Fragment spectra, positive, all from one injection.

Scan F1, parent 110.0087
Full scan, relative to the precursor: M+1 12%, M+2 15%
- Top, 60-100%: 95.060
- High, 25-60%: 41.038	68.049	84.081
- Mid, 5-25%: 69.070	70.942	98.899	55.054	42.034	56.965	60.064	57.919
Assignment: Not annotated. Eluted at 53 s. Energy setting: 35.

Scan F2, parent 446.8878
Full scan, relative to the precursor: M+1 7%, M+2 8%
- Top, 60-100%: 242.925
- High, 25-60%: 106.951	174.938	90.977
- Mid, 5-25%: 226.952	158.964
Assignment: Likely inorganic or metal-containing ion. Eluted at 57 s. Energy setting: 35.

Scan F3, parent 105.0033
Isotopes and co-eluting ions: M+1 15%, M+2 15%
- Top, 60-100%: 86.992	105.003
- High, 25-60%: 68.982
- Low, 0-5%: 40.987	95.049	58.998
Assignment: Precursor loses H2O to 86.992, 2 H2O to 68.982. Eluted at 54 s. Energy setting: 35.

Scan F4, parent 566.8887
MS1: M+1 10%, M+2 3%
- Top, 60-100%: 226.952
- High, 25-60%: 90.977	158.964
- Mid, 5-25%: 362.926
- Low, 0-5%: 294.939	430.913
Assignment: Likely inorganic or metal-containing ion. Eluted at 55 s. Energy setting: 35.

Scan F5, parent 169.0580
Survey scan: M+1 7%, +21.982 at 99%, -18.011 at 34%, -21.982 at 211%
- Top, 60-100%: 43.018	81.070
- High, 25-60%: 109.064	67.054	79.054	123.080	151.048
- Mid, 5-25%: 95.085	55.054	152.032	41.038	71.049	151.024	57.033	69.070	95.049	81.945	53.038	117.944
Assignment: Likely Glutamine, NC(=O)CCC(N)C(=O)O (C5H10N2O3, [M+Na]+). Class: Carboxylic acids and derivatives. This scan alone may not settle the call. Eluted at 66 s. Energy setting: 35.
Chance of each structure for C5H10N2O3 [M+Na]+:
- Glutamine, NC(=O)CCC(N)C(=O)O, p=82%
- none of these, p=18%
Annotated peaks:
- 41.038 C3H5+
- 43.018 C2H3O+
- 53.038 C4H5+
- 55.054 C4H7+
- 57.033 C3H5O+
- 67.054 C5H7+
- 69.070 C5H9+ (HN2NaO3 lost)
- 71.049 C4H7O+ (CH3N2NaO2 lost)
- 151.048 C5H8N2NaO2+ (H2O lost)
- 152.032 C5H7NNaO3+ (NH3 lost)

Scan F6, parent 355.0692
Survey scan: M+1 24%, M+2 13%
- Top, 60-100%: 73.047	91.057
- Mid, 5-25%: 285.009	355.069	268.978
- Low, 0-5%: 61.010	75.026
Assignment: Likely siloxane background ion. Eluted at 65 s. Energy setting: 35.

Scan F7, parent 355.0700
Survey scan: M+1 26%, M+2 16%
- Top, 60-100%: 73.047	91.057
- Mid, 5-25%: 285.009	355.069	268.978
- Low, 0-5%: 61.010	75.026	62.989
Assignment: Likely siloxane background ion. Eluted at 53 s. Energy setting: 35.

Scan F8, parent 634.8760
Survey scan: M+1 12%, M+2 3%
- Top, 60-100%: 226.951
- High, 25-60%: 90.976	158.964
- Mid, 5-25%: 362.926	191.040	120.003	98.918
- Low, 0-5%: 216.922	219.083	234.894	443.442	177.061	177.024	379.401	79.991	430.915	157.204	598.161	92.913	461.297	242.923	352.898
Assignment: Likely inorganic or metal-containing ion. Eluted at 62 s. Energy setting: 35.

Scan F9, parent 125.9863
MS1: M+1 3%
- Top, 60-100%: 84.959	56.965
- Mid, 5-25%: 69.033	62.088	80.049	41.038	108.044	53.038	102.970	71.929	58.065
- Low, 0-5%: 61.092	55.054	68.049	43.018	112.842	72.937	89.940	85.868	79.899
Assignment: Reads as calcium adduct ion (CaC3H4NO2+). Eluted at 54 s. Energy setting: 35.

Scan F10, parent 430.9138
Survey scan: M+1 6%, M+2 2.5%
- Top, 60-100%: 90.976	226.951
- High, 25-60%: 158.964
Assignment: Reads as salt cluster ion (C6H6O12Na7+). Eluted at 55 s. Energy setting: 35.

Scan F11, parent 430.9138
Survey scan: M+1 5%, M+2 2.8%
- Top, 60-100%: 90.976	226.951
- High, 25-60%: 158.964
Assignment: Reads as salt cluster ion (C6H6O12Na7+). Eluted at 61 s. Energy setting: 35.

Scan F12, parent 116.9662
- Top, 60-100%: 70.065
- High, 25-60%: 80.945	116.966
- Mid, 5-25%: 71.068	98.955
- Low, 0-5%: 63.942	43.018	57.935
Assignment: Likely inorganic or metal-containing ion. This scan alone may not settle the call. Eluted at 54 s. Energy setting: 35.

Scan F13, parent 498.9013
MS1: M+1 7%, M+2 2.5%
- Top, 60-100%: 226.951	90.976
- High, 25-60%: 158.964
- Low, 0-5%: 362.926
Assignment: Reads as salt cluster ion (C7H3O10F6Na6+). Eluted at 55 s. Energy setting: 35.

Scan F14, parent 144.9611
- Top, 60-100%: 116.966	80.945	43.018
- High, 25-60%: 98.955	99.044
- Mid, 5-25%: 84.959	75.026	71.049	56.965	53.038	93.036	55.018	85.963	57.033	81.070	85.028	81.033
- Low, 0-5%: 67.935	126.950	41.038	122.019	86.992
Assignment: Precursor loses CO to 116.966, CH2O2 to 98.955, CH2O2 + H2O to 80.945. The spectrum may be mixed. Eluted at 53 s. Energy setting: 35.

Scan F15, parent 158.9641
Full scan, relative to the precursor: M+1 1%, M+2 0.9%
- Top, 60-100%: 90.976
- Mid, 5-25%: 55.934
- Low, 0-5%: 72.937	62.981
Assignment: Likely inorganic or metal-containing ion. Eluted at 55 s. Energy setting: 35.

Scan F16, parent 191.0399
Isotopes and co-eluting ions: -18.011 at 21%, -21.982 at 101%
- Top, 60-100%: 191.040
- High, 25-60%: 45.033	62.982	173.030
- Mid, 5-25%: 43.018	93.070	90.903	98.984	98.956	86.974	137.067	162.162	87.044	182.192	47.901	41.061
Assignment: Precursor loses H2O to 173.030. Eluted at 66 s. Energy setting: 35.

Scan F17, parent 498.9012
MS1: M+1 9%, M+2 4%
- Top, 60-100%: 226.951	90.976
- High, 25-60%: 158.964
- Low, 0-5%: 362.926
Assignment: Reads as salt cluster ion (C7H3O10F6Na6+). Eluted at 61 s. Energy setting: 35.

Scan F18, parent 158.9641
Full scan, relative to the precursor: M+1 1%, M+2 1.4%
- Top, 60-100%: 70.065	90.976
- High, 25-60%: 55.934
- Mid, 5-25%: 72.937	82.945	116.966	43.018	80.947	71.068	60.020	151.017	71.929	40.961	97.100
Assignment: Likely inorganic or metal-containing ion. Eluted at 62 s. Energy setting: 35.

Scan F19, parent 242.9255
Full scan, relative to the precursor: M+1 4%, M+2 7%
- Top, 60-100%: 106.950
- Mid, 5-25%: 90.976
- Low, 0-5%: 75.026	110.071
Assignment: Likely inorganic or metal-containing ion. Eluted at 56 s. Energy setting: 35.

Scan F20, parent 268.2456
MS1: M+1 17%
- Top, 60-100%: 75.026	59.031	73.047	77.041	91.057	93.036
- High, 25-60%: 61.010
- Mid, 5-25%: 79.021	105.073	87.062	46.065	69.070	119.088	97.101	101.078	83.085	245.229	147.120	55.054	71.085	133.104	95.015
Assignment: No annotation. Eluted at 53 s. Energy setting: 35.

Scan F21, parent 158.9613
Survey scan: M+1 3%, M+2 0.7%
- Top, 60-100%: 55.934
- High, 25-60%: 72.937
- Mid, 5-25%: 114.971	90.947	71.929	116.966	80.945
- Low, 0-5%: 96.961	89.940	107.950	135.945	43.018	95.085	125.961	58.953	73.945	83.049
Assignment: Likely inorganic or metal-containing ion. Eluted at 53 s. Energy setting: 35.

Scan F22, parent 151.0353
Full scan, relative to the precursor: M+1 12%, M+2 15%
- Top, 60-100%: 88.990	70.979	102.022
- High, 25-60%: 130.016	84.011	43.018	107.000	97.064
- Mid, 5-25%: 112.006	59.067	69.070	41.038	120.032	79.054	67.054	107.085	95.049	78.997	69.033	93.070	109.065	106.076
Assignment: No annotation. Eluted at 53 s. Energy setting: 35.

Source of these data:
Species: Homo sapiens
Acquired on: Thermo Orbitrap Fusion Lumos Tribrid
Study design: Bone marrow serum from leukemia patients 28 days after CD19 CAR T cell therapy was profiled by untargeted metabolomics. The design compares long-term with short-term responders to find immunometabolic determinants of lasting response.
Sample: method: reversed-phase positive; time: day 28 after CAR T infusion; clinical group: leukemia, long-term responder to CD19 CAR T therapy; treatment: CD19 CAR T cell therapy; material: bone marrow serum
Title: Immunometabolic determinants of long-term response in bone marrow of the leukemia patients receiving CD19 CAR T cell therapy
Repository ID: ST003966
